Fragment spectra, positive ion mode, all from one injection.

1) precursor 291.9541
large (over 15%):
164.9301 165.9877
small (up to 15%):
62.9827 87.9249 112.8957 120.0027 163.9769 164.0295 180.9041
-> Likely inorganic or metal-containing ion. (p = 0.65). Retention time: 103 s.

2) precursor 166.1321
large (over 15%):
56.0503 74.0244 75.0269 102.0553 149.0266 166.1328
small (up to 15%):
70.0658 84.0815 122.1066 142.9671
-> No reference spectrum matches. No confident formula. Low-mass fragments fit 84.0815 C5H10N+, 70.0658 C4H8N+. Retention time: 104 s.

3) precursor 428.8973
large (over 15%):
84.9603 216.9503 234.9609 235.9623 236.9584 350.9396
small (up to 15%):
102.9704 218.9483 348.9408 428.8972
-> Likely inorganic or metal-containing ion. (p = 0.65). Retention time: 95 s.

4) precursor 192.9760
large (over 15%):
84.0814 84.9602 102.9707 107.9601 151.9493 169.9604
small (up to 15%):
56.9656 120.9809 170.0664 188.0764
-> Likely calcium adduct ion: CaC3H4N3O3Na+. (p = 0.76). Retention time: 97 s.

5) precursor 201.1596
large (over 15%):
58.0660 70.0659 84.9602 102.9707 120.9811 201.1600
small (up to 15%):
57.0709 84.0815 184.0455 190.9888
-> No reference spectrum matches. No confident formula. Low-mass fragments fit 84.0815 C5H10N+. Commonly read as 84.0815 (lysine or pipecolate immonium), though other structures fit. Retention time: 100 s.

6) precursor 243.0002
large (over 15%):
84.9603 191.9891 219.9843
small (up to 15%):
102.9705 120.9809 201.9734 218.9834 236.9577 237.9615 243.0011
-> Likely inorganic or metal-containing ion. (p = 0.80). Retention time: 95 s.

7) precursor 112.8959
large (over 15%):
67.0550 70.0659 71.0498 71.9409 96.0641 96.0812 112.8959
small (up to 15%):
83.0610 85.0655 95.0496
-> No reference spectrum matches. No confident formula. Retention time: 103 s.

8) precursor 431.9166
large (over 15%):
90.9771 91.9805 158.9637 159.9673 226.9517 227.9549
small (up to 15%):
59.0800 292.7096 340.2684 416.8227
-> Likely inorganic or metal-containing ion. (p = 0.80). Retention time: 102 s.

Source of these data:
MS platform: Q Exactive
Method: iterative inclusion list acquisition
Material: sewage sludge
Title: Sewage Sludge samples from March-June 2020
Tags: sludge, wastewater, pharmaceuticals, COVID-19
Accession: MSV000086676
